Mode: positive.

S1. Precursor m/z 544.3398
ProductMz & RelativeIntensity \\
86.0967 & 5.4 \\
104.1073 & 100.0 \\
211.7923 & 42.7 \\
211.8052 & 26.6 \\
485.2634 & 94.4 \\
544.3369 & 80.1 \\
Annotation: Small ions: 104.1073 C5H14NO+, 86.0967 C5H12N+. Commonly read as 104.1073 (choline), though other structures fit. Retention time: 4.0 min.

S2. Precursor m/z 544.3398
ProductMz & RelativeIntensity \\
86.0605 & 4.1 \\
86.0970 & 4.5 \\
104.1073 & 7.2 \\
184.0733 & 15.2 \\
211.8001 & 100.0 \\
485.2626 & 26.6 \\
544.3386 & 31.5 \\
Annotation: Best ion formula, uncertain: C28H51NO7P+. This scan alone may not settle the call. Much of the strong signal is not assigned to this ion. Retention time: 3.5 min.

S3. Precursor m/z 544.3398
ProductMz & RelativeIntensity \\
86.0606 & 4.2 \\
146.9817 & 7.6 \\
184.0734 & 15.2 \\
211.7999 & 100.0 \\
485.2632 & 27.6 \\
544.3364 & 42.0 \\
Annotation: Best ion formula, uncertain: C28H51NO7P+. This scan alone may not settle the call. Much of the strong signal is not assigned to this ion. Retention time: 3.5 min.

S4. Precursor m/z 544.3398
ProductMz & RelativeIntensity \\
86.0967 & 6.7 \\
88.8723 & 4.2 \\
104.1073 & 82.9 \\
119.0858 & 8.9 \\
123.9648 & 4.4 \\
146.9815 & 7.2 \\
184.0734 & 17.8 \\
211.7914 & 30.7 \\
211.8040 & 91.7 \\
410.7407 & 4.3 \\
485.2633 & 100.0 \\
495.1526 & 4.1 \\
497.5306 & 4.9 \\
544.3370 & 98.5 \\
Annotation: Best ion formula, uncertain: C28H51NO7P+. Retention time: 3.7 min.

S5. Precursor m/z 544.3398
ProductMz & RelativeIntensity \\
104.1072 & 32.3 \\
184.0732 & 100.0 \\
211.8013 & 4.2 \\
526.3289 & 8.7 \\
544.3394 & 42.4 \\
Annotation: Probably LPC 20:4, C28H50NO7P, as [M+H]+. Confidence 0.73. Retention time: 2.7 min.
Annotated peaks: 104.1072: C5H14NO+; 184.0732: C5H15NO4P+; 526.3289: C28H49NO6P+ (H2O lost); 544.3394: C28H51NO7P+ (precursor)

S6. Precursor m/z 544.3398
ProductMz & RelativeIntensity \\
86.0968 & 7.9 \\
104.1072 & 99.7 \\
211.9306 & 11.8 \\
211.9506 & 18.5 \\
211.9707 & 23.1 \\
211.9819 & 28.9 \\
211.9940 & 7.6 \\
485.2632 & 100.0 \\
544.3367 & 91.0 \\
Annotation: Ion C26H52NNaO7P+, likely [M+Na]+ of C26H52NO7P; structure open. Likely class: Glycerophospholipids. Confidence 0.80. Retention time: 4.0 min.
Annotated peaks: 86.0968: C5H12N+; 104.1072: C5H14NO+; 211.9940: C2H8NNaO7P+; 485.2632: C23H43NaO7P+ (C3H9N lost); 544.3367: C26H52NNaO7P+ (precursor)

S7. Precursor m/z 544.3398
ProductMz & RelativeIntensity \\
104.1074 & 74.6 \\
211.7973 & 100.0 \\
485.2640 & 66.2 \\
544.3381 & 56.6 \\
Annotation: Best ion formula, uncertain: C28H51NO7P+. Retention time: 4.2 min.

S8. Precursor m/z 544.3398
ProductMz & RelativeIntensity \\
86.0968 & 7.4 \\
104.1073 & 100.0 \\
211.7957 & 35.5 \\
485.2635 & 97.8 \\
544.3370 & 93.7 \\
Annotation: Small ions: 104.1073 C5H14NO+, 86.0968 C5H12N+. Commonly read as 104.1073 (choline), though other structures fit. Retention time: 3.9 min.

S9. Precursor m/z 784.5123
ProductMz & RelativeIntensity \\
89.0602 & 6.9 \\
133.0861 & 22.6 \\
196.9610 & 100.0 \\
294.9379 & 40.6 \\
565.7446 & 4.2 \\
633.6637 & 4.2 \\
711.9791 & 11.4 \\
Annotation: Small ions: 133.0861 C6H13O3+, 89.0602 C4H9O2+. Commonly read as 133.0861 (polyethylene glycol unit), though other structures fit. Retention time: 1.5 min.

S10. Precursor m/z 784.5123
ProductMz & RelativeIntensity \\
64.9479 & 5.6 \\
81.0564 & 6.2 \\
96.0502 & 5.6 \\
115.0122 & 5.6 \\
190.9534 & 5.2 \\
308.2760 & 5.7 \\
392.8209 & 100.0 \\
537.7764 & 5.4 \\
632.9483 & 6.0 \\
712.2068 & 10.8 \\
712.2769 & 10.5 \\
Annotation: Best ion formula, uncertain: C42H75NO10P+. Much of the strong signal is not assigned to this ion. Retention time: 0.9 min.

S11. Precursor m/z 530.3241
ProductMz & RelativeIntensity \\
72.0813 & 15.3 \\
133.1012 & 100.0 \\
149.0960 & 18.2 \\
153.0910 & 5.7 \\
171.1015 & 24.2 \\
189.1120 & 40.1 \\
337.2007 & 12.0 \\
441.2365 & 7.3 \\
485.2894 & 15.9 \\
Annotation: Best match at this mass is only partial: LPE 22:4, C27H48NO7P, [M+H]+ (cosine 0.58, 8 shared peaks). Formula candidates: C27H49NO7P+ 0.82. The first would be C27H48NO7P as [M+H]+. Under C27H49NO7P+: fragment formulas: 189.1120 C9H17O4+, 171.1015 C9H15O3+, 153.0910 C9H13O2+, 149.0960 C10H13O+, 133.1012 C10H13+, 72.0813 C4H10N+. Retention time: 4.1 min.

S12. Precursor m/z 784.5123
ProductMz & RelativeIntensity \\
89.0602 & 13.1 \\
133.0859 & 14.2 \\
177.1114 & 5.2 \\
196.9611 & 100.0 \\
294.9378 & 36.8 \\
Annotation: Small ions: 133.0859 C6H13O3+, 89.0602 C4H9O2+. Retention time: 1.3 min.

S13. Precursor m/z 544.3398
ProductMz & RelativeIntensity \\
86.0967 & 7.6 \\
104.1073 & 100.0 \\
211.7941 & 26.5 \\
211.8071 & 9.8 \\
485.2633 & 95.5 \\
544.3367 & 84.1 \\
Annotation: Small ions: 104.1073 C5H14NO+, 86.0967 C5H12N+. Commonly read as 104.1073 (choline), though other structures fit. Retention time: 3.9 min.

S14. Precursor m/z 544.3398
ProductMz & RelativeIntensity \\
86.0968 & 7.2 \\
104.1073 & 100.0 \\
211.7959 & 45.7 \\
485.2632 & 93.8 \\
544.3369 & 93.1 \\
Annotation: Small ions: 104.1073 C5H14NO+, 86.0968 C5H12N+. Commonly read as 104.1073 (choline), though other structures fit. Retention time: 3.8 min.

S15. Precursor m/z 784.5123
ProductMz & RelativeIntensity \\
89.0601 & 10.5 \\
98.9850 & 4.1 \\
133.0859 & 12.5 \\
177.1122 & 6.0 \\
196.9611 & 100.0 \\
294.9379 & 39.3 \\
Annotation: Small ions: 133.0859 C6H13O3+, 89.0601 C4H9O2+. Retention time: 1.2 min.

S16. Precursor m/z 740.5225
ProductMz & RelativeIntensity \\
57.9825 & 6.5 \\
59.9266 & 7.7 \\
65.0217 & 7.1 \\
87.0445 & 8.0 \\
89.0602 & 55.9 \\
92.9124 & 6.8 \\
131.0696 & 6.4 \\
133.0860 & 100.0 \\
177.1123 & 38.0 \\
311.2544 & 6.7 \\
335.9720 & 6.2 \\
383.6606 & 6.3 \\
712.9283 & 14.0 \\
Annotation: Best ion formula, uncertain: C41H75NO8P+. Confidence 0.59. Retention time: 1.3 min.
Annotated peaks: 87.0445: C4H7O2+; 131.0696: C6H11O3+

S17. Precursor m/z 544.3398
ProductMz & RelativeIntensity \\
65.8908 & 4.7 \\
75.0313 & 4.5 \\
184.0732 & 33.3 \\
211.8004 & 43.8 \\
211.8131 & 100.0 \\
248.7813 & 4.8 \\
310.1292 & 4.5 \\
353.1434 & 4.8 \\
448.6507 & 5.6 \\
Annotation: Best ion formula, uncertain: C28H51NO7P+. This scan alone may not settle the call. Much of the strong signal is not assigned to this ion. Retention time: 2.3 min.

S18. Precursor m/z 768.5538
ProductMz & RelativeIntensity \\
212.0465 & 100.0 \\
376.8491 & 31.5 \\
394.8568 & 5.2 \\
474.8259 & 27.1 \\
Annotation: A weak lead: PE 38:4, C43H78NO8P, [M+H]+. Confidence 0.61. Retention time: 0.0 min.
Annotated peaks: 212.0465: C9H11NO3P+

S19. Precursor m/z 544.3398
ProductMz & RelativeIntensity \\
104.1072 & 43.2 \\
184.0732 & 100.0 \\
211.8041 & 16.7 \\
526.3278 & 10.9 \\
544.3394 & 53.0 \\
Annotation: Ion C28H51NO7P+, likely [M+H]+ of C28H50NO7P; structure open. Likely class: Glycerophospholipids. Confidence 0.82. Retention time: 2.9 min.
Annotated peaks: 104.1072: C5H14NO+; 184.0732: C5H15NO4P+; 544.3394: C28H51NO7P+ (precursor)

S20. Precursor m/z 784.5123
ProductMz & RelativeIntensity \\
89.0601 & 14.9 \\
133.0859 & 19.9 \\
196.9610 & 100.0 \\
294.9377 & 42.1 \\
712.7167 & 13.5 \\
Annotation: Small ions: 133.0859 C6H13O3+, 89.0601 C4H9O2+. Commonly read as 133.0859 (polyethylene glycol unit), though other structures fit. Retention time: 1.4 min.

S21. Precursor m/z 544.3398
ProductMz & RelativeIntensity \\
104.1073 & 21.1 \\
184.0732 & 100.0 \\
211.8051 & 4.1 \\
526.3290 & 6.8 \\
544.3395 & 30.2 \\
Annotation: Ion C28H51NO7P+, likely [M+H]+ of C28H50NO7P; structure open. Likely class: Glycerophospholipids. Confidence 0.83. Retention time: 2.7 min.
Annotated peaks: 104.1073: C5H14NO+; 184.0732: C5H15NO4P+; 526.3290: C28H49NO6P+ (H2O lost); 544.3395: C28H51NO7P+ (precursor)

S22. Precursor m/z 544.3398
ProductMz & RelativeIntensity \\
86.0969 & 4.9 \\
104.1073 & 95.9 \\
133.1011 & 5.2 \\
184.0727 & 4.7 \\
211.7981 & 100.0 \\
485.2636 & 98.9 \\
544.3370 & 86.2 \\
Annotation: Small ions: 133.1011 C10H13+, 104.1073 C5H14NO+. Commonly read as 104.1073 (choline), though other structures fit. Retention time: 4.1 min.

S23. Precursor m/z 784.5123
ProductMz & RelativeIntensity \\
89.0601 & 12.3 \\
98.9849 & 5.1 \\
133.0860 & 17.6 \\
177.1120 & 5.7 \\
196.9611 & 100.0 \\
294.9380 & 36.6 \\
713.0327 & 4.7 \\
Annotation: Small ions: 133.0860 C6H13O3+, 89.0601 C4H9O2+. Commonly read as 133.0860 (polyethylene glycol unit), though other structures fit. Retention time: 1.3 min.

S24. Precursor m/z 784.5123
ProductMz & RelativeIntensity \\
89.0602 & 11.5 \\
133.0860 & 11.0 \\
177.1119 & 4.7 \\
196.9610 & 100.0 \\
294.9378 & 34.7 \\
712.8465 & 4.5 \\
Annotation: Small ions: 133.0860 C6H13O3+, 89.0602 C4H9O2+. Retention time: 1.2 min.

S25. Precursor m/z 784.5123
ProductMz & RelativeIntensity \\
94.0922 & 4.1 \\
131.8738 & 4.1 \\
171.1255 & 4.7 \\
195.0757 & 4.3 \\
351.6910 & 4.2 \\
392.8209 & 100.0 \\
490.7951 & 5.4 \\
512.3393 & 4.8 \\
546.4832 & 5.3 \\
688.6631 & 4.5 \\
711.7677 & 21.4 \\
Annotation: Best ion formula, uncertain: C42H75NO10P+. Much of the strong signal is not assigned to this ion. Retention time: 0.5 min.

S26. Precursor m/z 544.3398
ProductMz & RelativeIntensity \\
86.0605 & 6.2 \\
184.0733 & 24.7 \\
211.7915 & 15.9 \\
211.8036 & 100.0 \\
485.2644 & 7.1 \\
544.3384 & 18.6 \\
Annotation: Ion formula C28H51NO7P+; adduct and structure open. Much of the strong signal is not assigned to this ion. Retention time: 3.4 min.

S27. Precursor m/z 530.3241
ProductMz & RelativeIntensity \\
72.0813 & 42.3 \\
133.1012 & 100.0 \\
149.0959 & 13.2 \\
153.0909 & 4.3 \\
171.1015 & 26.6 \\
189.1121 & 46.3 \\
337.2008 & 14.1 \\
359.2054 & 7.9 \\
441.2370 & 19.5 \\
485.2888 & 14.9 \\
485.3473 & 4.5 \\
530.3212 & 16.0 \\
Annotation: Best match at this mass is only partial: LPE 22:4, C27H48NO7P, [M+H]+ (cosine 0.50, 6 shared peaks). Formula candidates: C27H49NO7P+ 0.76. The first would be C27H48NO7P as [M+H]+. Under C27H49NO7P+: fragments: 189.1121 C9H17O4+, 171.1015 C9H15O3+, 153.0909 C9H13O2+, 149.0959 C10H13O+, 133.1012 C10H13+, 72.0813 C4H10N+. Retention time: 4.0 min.

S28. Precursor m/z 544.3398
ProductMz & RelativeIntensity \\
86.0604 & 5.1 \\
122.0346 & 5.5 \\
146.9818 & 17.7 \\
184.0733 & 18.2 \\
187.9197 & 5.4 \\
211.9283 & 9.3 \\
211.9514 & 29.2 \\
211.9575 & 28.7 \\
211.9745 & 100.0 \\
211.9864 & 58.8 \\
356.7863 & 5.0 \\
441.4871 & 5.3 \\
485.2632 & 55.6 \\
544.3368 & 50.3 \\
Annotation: Small ions: 122.0346 C5H4N3O+, 86.0604 C4H8NO+. Retention time: 3.6 min.

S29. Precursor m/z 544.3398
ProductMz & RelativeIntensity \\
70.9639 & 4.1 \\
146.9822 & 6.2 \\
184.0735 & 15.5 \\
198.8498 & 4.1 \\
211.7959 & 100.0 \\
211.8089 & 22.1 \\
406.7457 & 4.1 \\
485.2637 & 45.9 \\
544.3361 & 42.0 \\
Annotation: Best ion formula, uncertain: C28H51NO7P+. This scan alone may not settle the call. Much of the strong signal is not assigned to this ion. Retention time: 3.6 min.

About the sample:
Species: Saccharomyces cerevisiae
MS platform: Q Exactive
Study design: Targeted lipidomics validation of LipidCreator transition lists in a yeast lipid matrix. Target lipids were spiked into Saccharomyces cerevisiae extract alongside decoy lipids to assess true and false identifications. No experimental group comparison is designed.
Material: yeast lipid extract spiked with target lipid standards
Method: LC-MS PRM, Q Exactive HF, C18 reverse phase
Data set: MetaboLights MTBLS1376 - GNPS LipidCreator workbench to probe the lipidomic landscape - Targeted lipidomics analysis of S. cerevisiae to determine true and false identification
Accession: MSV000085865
